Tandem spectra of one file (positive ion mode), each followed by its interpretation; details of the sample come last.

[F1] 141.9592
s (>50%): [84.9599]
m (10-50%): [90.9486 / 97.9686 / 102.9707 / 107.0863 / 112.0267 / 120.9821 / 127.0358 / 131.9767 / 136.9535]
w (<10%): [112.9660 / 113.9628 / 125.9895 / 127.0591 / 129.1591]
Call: Neutral losses: CO2 to 97.9686. RT = 1.0 min

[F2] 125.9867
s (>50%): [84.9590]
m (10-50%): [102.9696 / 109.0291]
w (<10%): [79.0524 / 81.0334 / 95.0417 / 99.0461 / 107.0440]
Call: Reads as calcium adduct ion (CaC3H4NO2+). RT = 1.0 min

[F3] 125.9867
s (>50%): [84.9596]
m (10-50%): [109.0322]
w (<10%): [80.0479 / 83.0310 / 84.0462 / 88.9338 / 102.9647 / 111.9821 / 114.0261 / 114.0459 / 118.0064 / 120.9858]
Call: Reads as inorganic or metal-containing ion. RT = 1.0 min

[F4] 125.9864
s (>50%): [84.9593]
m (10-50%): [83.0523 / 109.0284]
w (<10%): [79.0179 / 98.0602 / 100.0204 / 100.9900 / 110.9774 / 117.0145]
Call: Reads as inorganic or metal-containing ion. This scan alone may not settle the call. RT = 1.0 min

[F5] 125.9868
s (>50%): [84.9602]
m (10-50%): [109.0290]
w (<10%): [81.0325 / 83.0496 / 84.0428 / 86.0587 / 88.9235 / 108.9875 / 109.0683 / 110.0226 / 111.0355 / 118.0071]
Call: Reads as inorganic or metal-containing ion. RT = 1.0 min

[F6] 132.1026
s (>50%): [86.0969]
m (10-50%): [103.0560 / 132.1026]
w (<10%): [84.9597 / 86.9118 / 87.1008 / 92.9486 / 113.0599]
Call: Tentatively Leucine, CC(C)CC(N)C(=O)O or a related isomer (C6H13NO2, [M+H]+). Class: Carboxylic acids and derivatives. RT = 1.0 min.
Ranked candidates for C6H13NO2 [M+H]+: Leucine, CC(C)CC(N)C(=O)O: 0.59 | Isoleucine, CCC(C)C(N)C(=O)O: 0.05 | none of these: 0.36
Peak formulas, by exact mass: 132.1026 = C6H14NO2+ (precursor) | 86.0969 = C5H12N+ loss of CH2O2

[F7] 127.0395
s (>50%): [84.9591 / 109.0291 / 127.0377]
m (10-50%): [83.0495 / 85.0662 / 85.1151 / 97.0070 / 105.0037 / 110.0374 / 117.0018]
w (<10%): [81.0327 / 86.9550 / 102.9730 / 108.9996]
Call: Neutral losses: H2O to 109.0291, CO2 to 83.0495. RT = 1.0 min

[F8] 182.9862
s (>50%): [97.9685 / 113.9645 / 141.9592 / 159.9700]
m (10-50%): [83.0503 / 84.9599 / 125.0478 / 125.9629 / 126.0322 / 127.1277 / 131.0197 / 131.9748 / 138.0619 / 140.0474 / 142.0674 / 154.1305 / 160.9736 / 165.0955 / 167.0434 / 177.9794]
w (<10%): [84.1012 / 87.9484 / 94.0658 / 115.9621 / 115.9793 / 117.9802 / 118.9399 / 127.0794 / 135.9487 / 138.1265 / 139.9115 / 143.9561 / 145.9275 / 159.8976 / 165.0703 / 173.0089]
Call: Reads as inorganic or metal-containing ion. RT = 1.1 min

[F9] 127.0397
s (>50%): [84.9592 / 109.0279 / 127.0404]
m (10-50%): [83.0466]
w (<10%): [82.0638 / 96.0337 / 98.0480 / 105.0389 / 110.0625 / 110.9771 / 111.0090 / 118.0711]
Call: Ion formula C6H7O3+; adduct and structure open. This scan alone may not settle the call. RT = 1.1 min

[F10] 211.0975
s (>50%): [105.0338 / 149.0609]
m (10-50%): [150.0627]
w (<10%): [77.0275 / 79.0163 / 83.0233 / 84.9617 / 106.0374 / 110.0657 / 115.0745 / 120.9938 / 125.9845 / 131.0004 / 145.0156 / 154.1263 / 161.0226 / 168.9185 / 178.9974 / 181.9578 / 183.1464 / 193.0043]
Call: [M+H]+ of C11H14O4, probably 2-(2-Hydroxyethoxy)ethyl benzoate, O=C(OCCOCCO)c1ccccc1. Class: Benzene and substituted derivatives. This scan alone may not settle the call. RT = 1.1 min.
Ranked candidates for C11H14O4 [M+H]+: 2-(2-Hydroxyethoxy)ethyl benzoate, O=C(OCCOCCO)c1ccccc1: 0.77 | none of these: 0.23
Peak formulas, by exact mass: 149.0609 = C9H9O2+ (*CCOC(=O)c1ccccc1) | 105.0338 = C7H5O+ benzoyl

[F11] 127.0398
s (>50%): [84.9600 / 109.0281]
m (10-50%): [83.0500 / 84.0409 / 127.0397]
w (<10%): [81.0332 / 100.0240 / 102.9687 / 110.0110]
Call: Ion formula C6H7O3+; adduct and structure open. This scan alone may not settle the call. RT = 1.1 min

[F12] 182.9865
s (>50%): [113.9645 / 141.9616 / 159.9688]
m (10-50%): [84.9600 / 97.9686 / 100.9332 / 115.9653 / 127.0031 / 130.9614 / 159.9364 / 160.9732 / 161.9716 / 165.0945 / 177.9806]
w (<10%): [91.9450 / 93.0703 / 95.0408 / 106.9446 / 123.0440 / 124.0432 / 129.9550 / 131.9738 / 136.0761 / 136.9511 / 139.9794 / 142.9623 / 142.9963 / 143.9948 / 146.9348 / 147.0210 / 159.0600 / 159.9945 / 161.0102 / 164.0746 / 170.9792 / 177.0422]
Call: Reads as inorganic or metal-containing ion. This scan alone may not settle the call. RT = 1.1 min

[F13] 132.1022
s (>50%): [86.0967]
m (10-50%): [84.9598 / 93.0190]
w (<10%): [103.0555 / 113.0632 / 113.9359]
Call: Tentatively Leucine, CC(C)CC(N)C(=O)O or a related isomer (C6H13NO2, [M+H]+). Class: Carboxylic acids and derivatives. RT = 1.1 min.
Ranked candidates for C6H13NO2 [M+H]+: Leucine, CC(C)CC(N)C(=O)O: 0.59 | Isoleucine, CCC(C)C(N)C(=O)O: 0.05 | none of these: 0.36
Peak formulas, by exact mass: 86.0967 = C5H12N+ loss of CH2O2

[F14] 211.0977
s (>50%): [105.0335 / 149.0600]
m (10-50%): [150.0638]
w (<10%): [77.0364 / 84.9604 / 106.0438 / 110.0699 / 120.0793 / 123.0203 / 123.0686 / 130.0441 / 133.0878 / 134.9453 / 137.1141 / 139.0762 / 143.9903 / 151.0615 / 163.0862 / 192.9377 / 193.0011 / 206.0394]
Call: [M+H]+ of C11H14O4, probably 2-(2-Hydroxyethoxy)ethyl benzoate, O=C(OCCOCCO)c1ccccc1. Class: Benzene and substituted derivatives. This scan alone may not settle the call. RT = 1.1 min.
Ranked candidates for C11H14O4 [M+H]+: 2-(2-Hydroxyethoxy)ethyl benzoate, O=C(OCCOCCO)c1ccccc1: 0.77 | none of these: 0.23
Peak formulas, by exact mass: 149.0600 = C9H9O2+ (*CCOC(=O)c1ccccc1) | 139.0762 = C8H11O2+ loss of C3H4O2 | 105.0335 = C7H5O+ benzoyl

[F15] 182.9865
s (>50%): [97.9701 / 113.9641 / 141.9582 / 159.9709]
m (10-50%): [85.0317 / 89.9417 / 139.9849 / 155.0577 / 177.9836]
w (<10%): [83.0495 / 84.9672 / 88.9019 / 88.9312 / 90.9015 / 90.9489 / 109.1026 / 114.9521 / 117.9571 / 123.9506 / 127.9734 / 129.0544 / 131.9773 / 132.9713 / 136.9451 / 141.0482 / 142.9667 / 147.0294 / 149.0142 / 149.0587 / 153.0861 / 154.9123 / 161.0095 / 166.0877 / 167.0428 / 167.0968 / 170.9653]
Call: Reads as inorganic or metal-containing ion. This scan alone may not settle the call. RT = 1.1 min

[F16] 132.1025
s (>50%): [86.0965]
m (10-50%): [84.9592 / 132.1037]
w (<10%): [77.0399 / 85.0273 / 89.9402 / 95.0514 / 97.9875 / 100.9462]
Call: Tentatively Leucine, CC(C)CC(N)C(=O)O or a related isomer (C6H13NO2, [M+H]+). Class: Carboxylic acids and derivatives. RT = 1.1 min.
Ranked candidates for C6H13NO2 [M+H]+: Leucine, CC(C)CC(N)C(=O)O: 0.60 | Isoleucine, CCC(C)C(N)C(=O)O: 0.06 | none of these: 0.34
Peak formulas, by exact mass: 132.1037 = C6H14NO2+ (precursor) | 86.0965 = C5H12N+ loss of CH2O2

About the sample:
Organism or sample type: Homo sapiens
Acquired on: maXis
Preparation in this study: Stool extracted with 90% ethanol, diluted 2x, injected in 50% methanol; C18 reversed-phase UHPLC, Bruker maXis Impact QTOF, positive mode LC-MS/MS.
Run details: treatment: antibiotic use: <1 week; material: stool; clinical group: rotavirus vaccine non-responder; cesarean delivery: No; extract: 90% ethanol
Dataset: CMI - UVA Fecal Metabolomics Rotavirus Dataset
Tags: CMI, GNPS, Fecal, Metabolomics
Repository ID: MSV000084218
